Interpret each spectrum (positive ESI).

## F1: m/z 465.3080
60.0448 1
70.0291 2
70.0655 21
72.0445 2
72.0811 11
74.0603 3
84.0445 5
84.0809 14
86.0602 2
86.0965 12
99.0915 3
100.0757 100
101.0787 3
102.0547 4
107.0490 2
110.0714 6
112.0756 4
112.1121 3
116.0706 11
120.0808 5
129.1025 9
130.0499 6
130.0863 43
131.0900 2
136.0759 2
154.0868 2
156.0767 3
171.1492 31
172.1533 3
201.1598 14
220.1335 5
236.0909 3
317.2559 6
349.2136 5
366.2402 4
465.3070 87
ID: C24H41N4O5+; most likely C24H40N4O5 as [M+H]+. No structure assigned. Confidence 0.75. Retention 1.7 min.
Annotated peaks: 70.0655 = C4H8N+; 72.0811 = C4H10N+; 84.0445 = C4H6NO+; 84.0809 = C5H10N+; 86.0965 = C5H12N+; 100.0757 = C5H10NO+; 102.0547 = C4H8NO2+; 110.0714 = C5H8N3+; 112.0756 = C6H10NO+; 116.0706 = C5H10NO2+; 120.0808 = C8H10N+; 129.1025 = C6H13N2O+; 130.0499 = C5H8NO3+; 130.0863 = C6H12NO2+; 171.1492 = C9H19N2O+; 201.1598 = C10H21N2O2+; 220.1335 = C13H18NO2+; 317.2559 = C15H33N4O3+; 349.2136 = C19H29N2O4+; 465.3070 = C24H41N4O5+ (precursor)
Structure candidates for C24H40N4O5 [M+H]+, most likely first: CC(=O)NCCCNCCCCN(CCCNC(=O)C(C)O)C(=O)CCc1ccc(O)cc1 (in silico): 0.11; other: 0.89

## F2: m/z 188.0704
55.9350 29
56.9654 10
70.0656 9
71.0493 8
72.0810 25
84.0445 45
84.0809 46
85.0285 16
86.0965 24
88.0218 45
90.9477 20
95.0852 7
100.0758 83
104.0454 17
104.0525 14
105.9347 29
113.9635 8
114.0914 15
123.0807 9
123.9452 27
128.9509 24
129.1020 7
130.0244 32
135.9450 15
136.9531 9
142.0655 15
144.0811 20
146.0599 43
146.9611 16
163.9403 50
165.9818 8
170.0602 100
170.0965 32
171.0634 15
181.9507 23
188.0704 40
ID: The ion is C11H10NO2+. May be an in-source fragment. Retention 1.7 min.

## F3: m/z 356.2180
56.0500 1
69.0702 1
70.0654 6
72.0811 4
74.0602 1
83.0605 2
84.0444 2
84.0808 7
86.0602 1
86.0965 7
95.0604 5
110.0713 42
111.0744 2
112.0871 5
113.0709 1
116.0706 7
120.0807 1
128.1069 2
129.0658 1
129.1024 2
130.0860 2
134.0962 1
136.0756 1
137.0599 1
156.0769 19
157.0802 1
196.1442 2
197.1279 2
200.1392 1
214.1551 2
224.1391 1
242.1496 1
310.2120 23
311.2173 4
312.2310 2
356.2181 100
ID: C17H30N3O5+; most likely C17H29N3O5 as [M+H]+. No structure assigned. Confidence 0.83. Retention 1.6 min.
Annotated peaks: 70.0654 = C4H8N+; 72.0811 = C4H10N+; 83.0605 = C4H7N2+; 84.0444 = C4H6NO+; 84.0808 = C5H10N+; 86.0965 = C5H12N+; 95.0604 = C5H7N2+; 110.0713 = C5H8N3+; 112.0871 = C5H10N3+; 116.0706 = C5H10NO2+; 128.1069 = C7H14NO+; 129.1024 = C6H13N2O+; 130.0860 = C6H12NO2+; 156.0769 = C6H10N3O2+; 196.1442 = C10H18N3O+; 197.1279 = C10H17N2O2+; 310.2120 = C16H28N3O3+ (CH2O2 lost); 356.2181 = C17H30N3O5+ (precursor)

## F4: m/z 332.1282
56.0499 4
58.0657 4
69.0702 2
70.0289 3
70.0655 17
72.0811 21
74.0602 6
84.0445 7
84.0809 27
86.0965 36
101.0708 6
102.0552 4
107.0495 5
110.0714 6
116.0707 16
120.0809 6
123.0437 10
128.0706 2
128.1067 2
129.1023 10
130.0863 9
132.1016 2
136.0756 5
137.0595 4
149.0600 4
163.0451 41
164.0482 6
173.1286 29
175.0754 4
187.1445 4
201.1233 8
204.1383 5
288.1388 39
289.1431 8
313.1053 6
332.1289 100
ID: Losses from the precursor: CO2 to 288.1388. Low-mass fragments fit 120.0809 C8H10N+, 116.0707 C5H10NO2+, 107.0495 C7H7O+, 102.0552 C4H8NO2+, 101.0708 C4H9N2O+, 86.0965 C5H12N+, 84.0809 C5H10N+, 84.0445 C4H6NO+, 74.0602 C3H8NO+, 72.0811 C4H10N+, 70.0655 C4H8N+, 70.0289 C3H4NO+, 69.0702 C5H9+, 58.0657 C3H8N+, 56.0499 C3H6N+. Retention 1.6 min.

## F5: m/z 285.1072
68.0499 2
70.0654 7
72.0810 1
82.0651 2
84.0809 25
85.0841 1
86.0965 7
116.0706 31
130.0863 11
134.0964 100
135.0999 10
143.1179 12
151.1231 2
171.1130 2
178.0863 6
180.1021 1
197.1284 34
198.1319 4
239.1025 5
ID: Tentative formulas, best first: C12H17N2O6+ 0.89. Top candidate: [M+H]+ of C12H16N2O6. Assuming C12H17N2O6+: assigned ions: 239.1025 C11H15N2O4+, 197.1284 C10H17N2O2+, 178.0863 C10H12NO2+, 134.0964 C9H12N+, 130.0863 C6H12NO2+, 116.0706 C5H10NO2+, 86.0965 C5H12N+, 84.0809 C5H10N+, 70.0654 C4H8N+. Retention 1.6 min.

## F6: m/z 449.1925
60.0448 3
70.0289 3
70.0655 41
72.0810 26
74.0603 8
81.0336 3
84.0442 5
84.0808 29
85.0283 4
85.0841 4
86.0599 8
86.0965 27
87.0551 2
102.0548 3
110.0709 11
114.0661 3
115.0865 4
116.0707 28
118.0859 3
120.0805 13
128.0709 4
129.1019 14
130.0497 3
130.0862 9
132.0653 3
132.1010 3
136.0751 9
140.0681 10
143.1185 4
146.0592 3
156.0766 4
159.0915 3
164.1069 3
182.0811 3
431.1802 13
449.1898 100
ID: Low-mass fragments fit 159.0915 C10H11N2+, 143.1185 C7H15N2O+, 132.0653 C5H10NO3+, 130.0497 C5H8NO3+, 128.0709 C6H10NO2+, 120.0805 C8H10N+, 118.0859 C5H12NO2+, 116.0707 C5H10NO2+, 115.0865 C5H11N2O+, 110.0709 C5H8N3+, 102.0548 C4H8NO2+, 87.0551 C3H7N2O+, 86.0965 C5H12N+, 86.0599 C4H8NO+, 85.0283 C4H5O2+, 84.0808 C5H10N+, 84.0442 C4H6NO+, 74.0603 C3H8NO+, 72.0810 C4H10N+, 70.0655 C4H8N+, 70.0289 C3H4NO+, 60.0448 C2H6NO+. Tentative formulas, best first: C23H25N6O4+ 0.27. Retention 1.6 min.

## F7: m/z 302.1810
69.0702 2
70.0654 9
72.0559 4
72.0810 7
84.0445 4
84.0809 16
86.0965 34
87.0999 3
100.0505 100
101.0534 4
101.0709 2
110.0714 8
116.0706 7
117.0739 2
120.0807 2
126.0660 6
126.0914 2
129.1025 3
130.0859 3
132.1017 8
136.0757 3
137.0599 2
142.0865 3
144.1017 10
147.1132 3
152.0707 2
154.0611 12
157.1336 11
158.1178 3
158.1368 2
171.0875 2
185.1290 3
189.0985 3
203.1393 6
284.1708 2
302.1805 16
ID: Low-mass fragments fit 86.0965 C5H12N+, 84.0809 C5H10N+, 72.0810 C4H10N+, 70.0654 C4H8N+. Retention 1.6 min.

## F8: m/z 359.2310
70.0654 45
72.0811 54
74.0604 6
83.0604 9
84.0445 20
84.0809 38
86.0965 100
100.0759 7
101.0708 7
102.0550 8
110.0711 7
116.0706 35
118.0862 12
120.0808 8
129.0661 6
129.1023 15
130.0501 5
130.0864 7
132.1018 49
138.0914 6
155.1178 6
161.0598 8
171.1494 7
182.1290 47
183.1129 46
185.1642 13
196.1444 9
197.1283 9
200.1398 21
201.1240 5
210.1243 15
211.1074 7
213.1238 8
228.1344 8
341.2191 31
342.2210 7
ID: Tentatively Gln-Val-Leu, CC(C)CC(NC(=O)C(NC(=O)C(N)CCC(N)=O)C(C)C)C(=O)O or a related isomer (C16H30N4O5, [M+H]+). Confidence 0.52. Retention 1.7 min.
Annotated peaks: 70.0654 = C4H8N+; 72.0811 = C4H10N+; 74.0604 = C3H8NO+; 83.0604 = C4H7N2+; 84.0445 = C4H6NO+; 84.0809 = C5H10N+; 86.0965 = C5H12N+; 100.0759 = C5H10NO+; 101.0708 = C4H9N2O+; 102.0550 = C4H8NO2+; 110.0711 = C5H8N3+; 116.0706 = C5H10NO2+; 118.0862 = C5H12NO2+; 120.0808 = C8H10N+; 129.0661 = C5H9N2O2+; 129.1023 = C6H13N2O+; 130.0501 = C5H8NO3+; 130.0864 = C6H12NO2+; 132.1018 = C6H14NO2+; 138.0914 = C8H12NO+; 155.1178 = C8H15N2O+; 161.0598 = C10H9O2+; 171.1494 = C9H19N2O+; 182.1290 = C9H16N3O+; 183.1129 = C9H15N2O2+; 185.1642 = C10H21N2O+; 196.1444 = C10H18N3O+; 197.1283 = C10H17N2O2+; 200.1398 = C9H18N3O2+; 201.1240 = C9H17N2O3+; 210.1243 = C10H16N3O2+; 211.1074 = C10H15N2O3+; 213.1238 = C10H17N2O3+; 228.1344 = C10H18N3O3+; 341.2191 = C16H29N4O4+ (H2O lost)
Structure candidates for C16H30N4O5 [M+H]+, most likely first: Gln-Val-Leu, CC(C)CC(NC(=O)C(NC(=O)C(N)CCC(N)=O)C(C)C)C(=O)O: 0.33; Gln-Val-Ile, CCC(C)C(NC(=O)C(NC(=O)C(N)CCC(N)=O)C(C)C)C(=O)O: 0.12; other: 0.55

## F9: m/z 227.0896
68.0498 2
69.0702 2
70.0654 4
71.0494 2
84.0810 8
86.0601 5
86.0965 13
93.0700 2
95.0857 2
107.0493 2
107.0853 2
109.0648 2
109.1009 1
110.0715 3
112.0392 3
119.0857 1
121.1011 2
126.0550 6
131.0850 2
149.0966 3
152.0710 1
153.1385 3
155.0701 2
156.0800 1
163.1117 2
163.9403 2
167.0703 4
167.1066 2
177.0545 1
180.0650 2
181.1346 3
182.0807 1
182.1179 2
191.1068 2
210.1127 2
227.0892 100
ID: Low-mass fragments fit 152.0710 C8H10NO2+, 119.0857 C9H11+, 109.1009 C8H13+, 107.0853 C8H11+, 95.0857 C7H11+, 93.0700 C7H9+, 86.0601 C4H8NO+, 84.0810 C5H10N+, 71.0494 C4H7O+, 70.0654 C4H8N+, 69.0702 C5H9+, 68.0498 C4H6N+. Retention 1.7 min.

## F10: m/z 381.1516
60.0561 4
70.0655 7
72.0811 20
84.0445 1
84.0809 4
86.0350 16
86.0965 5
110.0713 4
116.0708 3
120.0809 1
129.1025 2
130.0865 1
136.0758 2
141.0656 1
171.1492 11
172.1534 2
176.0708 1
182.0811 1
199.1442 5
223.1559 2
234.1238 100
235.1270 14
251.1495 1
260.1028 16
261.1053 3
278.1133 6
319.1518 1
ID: Low-mass fragments fit 72.0811 C4H10N+, 70.0655 C4H8N+. Retention 1.6 min.

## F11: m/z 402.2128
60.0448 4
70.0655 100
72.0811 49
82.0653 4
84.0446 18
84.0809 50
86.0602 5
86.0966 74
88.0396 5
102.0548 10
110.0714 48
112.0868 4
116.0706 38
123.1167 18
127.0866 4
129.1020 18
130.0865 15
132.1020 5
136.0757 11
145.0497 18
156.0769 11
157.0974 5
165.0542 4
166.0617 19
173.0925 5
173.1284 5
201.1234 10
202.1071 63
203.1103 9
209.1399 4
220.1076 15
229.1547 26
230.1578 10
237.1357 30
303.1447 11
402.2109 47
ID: C19H32NO8+; most likely C19H31NO8 as [M+H]+. No structure assigned. Likely class: Carboxylic acids and derivatives. A better scan would help confirm this. Confidence 0.87. Retention 1.6 min.
Annotated peaks: 60.0448 = C2H6NO+; 70.0655 = C4H8N+; 72.0811 = C4H10N+; 82.0653 = C5H8N+; 84.0446 = C4H6NO+; 84.0809 = C5H10N+; 86.0602 = C4H8NO+; 86.0966 = C5H12N+; 88.0396 = C3H6NO2+; 102.0548 = C4H8NO2+; 116.0706 = C5H10NO2+; 123.1167 = C9H15+; 130.0865 = C6H12NO2+; 132.1020 = C6H14NO2+; 136.0757 = C8H10NO+; 145.0497 = C6H9O4+; 165.0542 = C9H9O3+; 166.0617 = C9H10O3+•; 202.1071 = C9H16NO4+; 237.1357 = C13H19NO3+•; 303.1447 = C14H23O7+ (C5H9NO lost); 402.2109 = C19H32NO8+ (precursor)
Structure candidates for C19H31NO8 [M+H]+, most likely first: CC1(C)CC(OC(=O)CCC(=O)O)CC(C)(C)N1CCOC(=O)CCC(=O)O (in silico): 0.18; other: 0.82

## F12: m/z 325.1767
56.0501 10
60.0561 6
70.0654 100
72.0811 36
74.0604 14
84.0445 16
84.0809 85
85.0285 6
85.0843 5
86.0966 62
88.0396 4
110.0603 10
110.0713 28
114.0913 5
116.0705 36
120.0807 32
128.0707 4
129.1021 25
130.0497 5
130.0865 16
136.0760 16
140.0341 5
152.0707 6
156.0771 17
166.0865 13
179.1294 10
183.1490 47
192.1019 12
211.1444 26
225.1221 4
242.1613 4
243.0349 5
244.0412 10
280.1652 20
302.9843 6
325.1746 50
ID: Ion formula probably C16H25N2O5+. The call may need more than this one scan. Confidence 0.76. Retention 1.7 min.
Annotated peaks: 56.0501 = C3H6N+; 70.0654 = C4H8N+; 72.0811 = C4H10N+; 74.0604 = C3H8NO+; 84.0445 = C4H6NO+; 84.0809 = C5H10N+; 85.0285 = C4H5O2+; 86.0966 = C5H12N+; 88.0396 = C3H6NO2+; 110.0603 = C6H8NO+; 114.0913 = C6H12NO+; 116.0705 = C5H10NO2+; 120.0807 = C8H10N+; 128.0707 = C6H10NO2+; 129.1021 = C6H13N2O+; 130.0497 = C5H8NO3+; 130.0865 = C6H12NO2+; 136.0760 = C8H10NO+; 140.0341 = C6H6NO3+; 152.0707 = C8H10NO2+; 166.0865 = C9H12NO2+; 183.1490 = C10H19N2O+; 192.1019 = C11H14NO2+; 211.1444 = C11H19N2O2+; 225.1221 = C11H17N2O3+; 325.1746 = C16H25N2O5+ (precursor)

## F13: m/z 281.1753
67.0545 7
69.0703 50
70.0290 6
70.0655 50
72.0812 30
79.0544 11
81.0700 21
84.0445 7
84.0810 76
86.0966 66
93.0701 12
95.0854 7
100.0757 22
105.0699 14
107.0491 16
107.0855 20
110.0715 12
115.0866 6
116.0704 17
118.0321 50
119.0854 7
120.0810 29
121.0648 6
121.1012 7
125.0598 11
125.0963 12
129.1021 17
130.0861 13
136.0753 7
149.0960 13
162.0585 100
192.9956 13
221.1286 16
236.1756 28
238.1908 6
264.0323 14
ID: Low-mass fragments fit 120.0810 C8H10N+, 119.0854 C9H11+, 116.0704 C5H10NO2+, 115.0866 C5H11N2O+, 107.0855 C8H11+, 105.0699 C8H9+, 95.0854 C7H11+, 93.0701 C7H9+, 86.0966 C5H12N+, 84.0810 C5H10N+, 81.0700 C6H9+, 79.0544 C6H7+, 72.0812 C4H10N+, 70.0655 C4H8N+, 70.0290 C3H4NO+, 69.0703 C5H9+, 67.0545 C5H7+. Retention 1.7 min.

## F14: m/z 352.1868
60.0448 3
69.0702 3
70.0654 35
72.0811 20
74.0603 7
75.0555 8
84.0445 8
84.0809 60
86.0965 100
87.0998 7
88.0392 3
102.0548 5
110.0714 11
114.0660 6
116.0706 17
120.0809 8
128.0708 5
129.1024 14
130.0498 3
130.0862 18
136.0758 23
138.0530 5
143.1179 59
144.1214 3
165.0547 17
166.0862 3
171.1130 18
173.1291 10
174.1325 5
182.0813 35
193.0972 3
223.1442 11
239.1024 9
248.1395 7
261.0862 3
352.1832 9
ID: Tentatively Gly-Ile-Tyr, CCC(C)C(NC(=O)CN)C(=O)NC(Cc1ccc(O)cc1)C(=O)O or a related isomer (C17H25N3O5, [M+H]+). Confidence 0.51. Retention 1.7 min.
Annotated peaks: 70.0654 = C4H8N+; 72.0811 = C4H10N+; 74.0603 = C3H8NO+; 75.0555 = C2H7N2O+; 84.0445 = C4H6NO+; 84.0809 = C5H10N+; 86.0965 = C5H12N+; 102.0548 = C4H8NO2+; 110.0714 = C5H8N3+; 114.0660 = C4H8N3O+; 116.0706 = C5H10NO2+; 120.0809 = C8H10N+; 128.0708 = C6H10NO2+; 129.1024 = C6H13N2O+; 130.0862 = C6H12NO2+; 136.0758 = C8H10NO+; 143.1179 = C7H15N2O+; 165.0547 = C9H9O3+; 171.1130 = C8H15N2O2+; 173.1291 = C8H17N2O2+; 182.0813 = C9H12NO3+; 223.1442 = C12H19N2O2+; 239.1024 = C11H15N2O4+; 248.1395 = C13H18N3O2+; 352.1832 = C17H26N3O5+ (precursor)
Structure candidates for C17H25N3O5 [M+H]+, most likely first: Gly-Leu-Tyr, CC(C)CC(NC(=O)CN)C(=O)NC(Cc1ccc(O)cc1)C(=O)O: 0.07; Gly-Ile-Tyr, CCC(C)C(NC(=O)CN)C(=O)NC(Cc1ccc(O)cc1)C(=O)O: 0.06; Ile-Gly-Tyr, CCC(C)C(N)C(=O)NCC(=O)NC(Cc1ccc(O)cc1)C(=O)O: 0.06; Leu-Gly-Tyr, CC(C)CC(N)C(=O)NCC(=O)NC(Cc1ccc(O)cc1)C(=O)O: 0.05; other: 0.76

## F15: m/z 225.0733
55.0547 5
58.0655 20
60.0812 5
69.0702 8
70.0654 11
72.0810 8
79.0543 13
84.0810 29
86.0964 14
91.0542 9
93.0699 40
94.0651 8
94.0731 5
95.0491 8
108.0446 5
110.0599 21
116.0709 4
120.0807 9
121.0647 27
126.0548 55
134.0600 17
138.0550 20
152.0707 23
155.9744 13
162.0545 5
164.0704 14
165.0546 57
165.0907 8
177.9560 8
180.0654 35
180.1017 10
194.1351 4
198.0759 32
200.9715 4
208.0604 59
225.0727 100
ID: Low-mass fragments fit 120.0807 C8H10N+, 116.0709 C5H10NO2+, 108.0446 C6H6NO+, 94.0651 C6H8N+, 93.0699 C7H9+, 79.0543 C6H7+, 72.0810 C4H10N+, 70.0654 C4H8N+, 69.0702 C5H9+, 60.0812 C3H10N+, 58.0655 C3H8N+, 55.0547 C4H7+. Retention 1.6 min.

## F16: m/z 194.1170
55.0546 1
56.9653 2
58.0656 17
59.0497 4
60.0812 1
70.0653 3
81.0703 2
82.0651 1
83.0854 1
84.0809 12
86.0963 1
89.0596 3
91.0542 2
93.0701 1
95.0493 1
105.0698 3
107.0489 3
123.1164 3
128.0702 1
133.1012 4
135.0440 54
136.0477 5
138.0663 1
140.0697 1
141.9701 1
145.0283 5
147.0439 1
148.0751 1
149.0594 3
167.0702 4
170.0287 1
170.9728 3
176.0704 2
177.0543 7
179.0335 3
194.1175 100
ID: C11H16NO2+; most likely C11H15NO2 as [M+H]+. No structure assigned. Confidence 0.87. Retention 1.6 min.
Annotated peaks: 58.0656 = C3H8N+; 59.0497 = C3H7O+; 70.0653 = C4H8N+; 84.0809 = C5H10N+; 91.0542 = C7H7+; 105.0698 = C8H9+ (C3H7NO2 lost); 107.0489 = C7H7O+ (C4H9NO lost); 123.1164 = C9H15+ (C2HNO2 lost); 135.0440 = C8H7O2+ (C3H9N lost); 149.0594 = C9H9O2+ (C2H7N lost); 194.1175 = C11H16NO2+ (precursor)

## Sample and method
Source: Mus musculus
Acquired on: Q Exactive
Preparation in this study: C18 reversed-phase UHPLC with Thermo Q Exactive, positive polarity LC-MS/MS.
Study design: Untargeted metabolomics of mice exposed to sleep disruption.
Run details: method: C18 reversed-phase UHPLC, positive mode, Q Exactive; strain: C57BL/6N; treatment: sleep disruption (group not specified)
Data set: ONR MouseStudy
Keywords: Sleep disruption
